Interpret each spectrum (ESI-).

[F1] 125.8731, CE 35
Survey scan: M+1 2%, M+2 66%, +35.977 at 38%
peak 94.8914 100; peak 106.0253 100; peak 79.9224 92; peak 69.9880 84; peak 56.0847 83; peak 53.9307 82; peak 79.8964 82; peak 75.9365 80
Reads as inorganic or metal-containing ion. RT 13.4 min.

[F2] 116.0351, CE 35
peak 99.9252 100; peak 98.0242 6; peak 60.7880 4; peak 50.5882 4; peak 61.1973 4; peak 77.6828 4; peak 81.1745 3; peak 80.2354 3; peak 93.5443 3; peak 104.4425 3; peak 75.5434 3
C4H6NO3-; most likely C4H7NO3 as [M-H]-. No structure assigned. Much of the strong signal is not assigned to this ion. The spectrum may be mixed. RT 13.5 min.

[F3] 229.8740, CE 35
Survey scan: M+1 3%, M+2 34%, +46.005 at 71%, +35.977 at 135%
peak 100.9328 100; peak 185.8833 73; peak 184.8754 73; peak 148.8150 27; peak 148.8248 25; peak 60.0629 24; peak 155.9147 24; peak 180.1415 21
Reads as inorganic or metal-containing ion. This scan alone may not settle the call. RT 13.7 min.

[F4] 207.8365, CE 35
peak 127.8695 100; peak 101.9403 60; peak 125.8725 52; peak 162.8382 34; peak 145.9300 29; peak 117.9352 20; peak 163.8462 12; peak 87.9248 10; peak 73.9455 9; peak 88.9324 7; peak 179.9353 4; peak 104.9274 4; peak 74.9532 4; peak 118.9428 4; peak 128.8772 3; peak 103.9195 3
Reads as inorganic or metal-containing ion. The spectrum may be mixed. RT 13.6 min.

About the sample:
Species: Homo sapiens
Acquired on: Thermo Fusion Tribrid Orbitrap
Sample: material: colon biopsy; clinical group: ulcerative colitis; treatment: after FMT-AID; factor: Post-FMT; chromatography: Reversed phase; ACQUITY UPLC CSH C18 (100 x 1 mm, 1.7 um); sample source: Biopsy
Title: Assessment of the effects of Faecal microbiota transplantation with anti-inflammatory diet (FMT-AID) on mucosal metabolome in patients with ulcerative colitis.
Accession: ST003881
